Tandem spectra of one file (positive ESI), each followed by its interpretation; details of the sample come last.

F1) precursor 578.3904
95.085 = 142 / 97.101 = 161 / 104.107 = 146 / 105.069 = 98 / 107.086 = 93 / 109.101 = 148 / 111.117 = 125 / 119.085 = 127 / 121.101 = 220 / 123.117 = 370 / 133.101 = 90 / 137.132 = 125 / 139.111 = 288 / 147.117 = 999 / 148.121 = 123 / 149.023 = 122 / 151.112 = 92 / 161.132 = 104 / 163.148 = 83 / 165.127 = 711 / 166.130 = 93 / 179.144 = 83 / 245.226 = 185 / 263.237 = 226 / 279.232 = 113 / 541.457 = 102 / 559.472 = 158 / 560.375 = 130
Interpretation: Small ions: 165.127 C11H17O+, 163.148 C12H19+, 161.132 C12H17+, 151.112 C10H15O+, 147.117 C11H15+, 137.132 C10H17+, 133.101 C10H13+, 123.117 C9H15+, 121.101 C9H13+, 119.085 C9H11+, 111.117 C8H15+, 109.101 C8H13+, 107.086 C8H11+, 105.069 C8H9+, 104.107 C5H14NO+, 97.101 C7H13+, 95.085 C7H11+. No formula scored well. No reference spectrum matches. RT 404 s.

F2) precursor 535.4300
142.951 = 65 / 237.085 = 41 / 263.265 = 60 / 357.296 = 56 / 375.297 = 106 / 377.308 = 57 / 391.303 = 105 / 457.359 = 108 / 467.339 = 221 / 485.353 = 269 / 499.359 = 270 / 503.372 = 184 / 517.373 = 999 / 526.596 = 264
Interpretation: Best ion formula, uncertain: C33H59O5+. A better scan would help confirm this. Some main peaks are unassigned, so the spectrum may be mixed. RT 536 s.

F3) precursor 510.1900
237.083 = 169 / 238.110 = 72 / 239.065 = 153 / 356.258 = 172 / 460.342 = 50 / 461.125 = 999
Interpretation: No formula scored well. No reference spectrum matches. RT 718 s.

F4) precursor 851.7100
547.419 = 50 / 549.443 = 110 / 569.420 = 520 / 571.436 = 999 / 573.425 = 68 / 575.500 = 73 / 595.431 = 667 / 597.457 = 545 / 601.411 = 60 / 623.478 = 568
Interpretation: Likely formula C53H96O6 ([M+Na]+, ion C53H96NaO6+). Likely class: Glycerolipids. A better scan would help confirm this. RT 1622 s.
Peaks: 569.420 = C34H58NaO5+ | 571.436 = C36H59O5+ | 595.431 = C36H60NaO5+

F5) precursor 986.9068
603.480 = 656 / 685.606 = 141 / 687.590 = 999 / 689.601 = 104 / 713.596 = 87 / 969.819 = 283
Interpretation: Best ion formula, uncertain: C63H120NO6+. RT 1748 s.

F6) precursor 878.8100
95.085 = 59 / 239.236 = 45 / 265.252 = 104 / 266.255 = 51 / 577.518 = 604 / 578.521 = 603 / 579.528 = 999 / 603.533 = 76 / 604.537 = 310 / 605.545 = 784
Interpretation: Composition C55H108NO6+; not identified further. A better scan would help confirm this. RT 1770 s.

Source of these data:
Organism or sample type: Homo sapiens
Mass spectrometer: LTQ Velos ETD
Clinical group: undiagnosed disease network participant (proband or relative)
Method: LC-MS/MS lipidomics, positive mode
Material: blood plasma
Title: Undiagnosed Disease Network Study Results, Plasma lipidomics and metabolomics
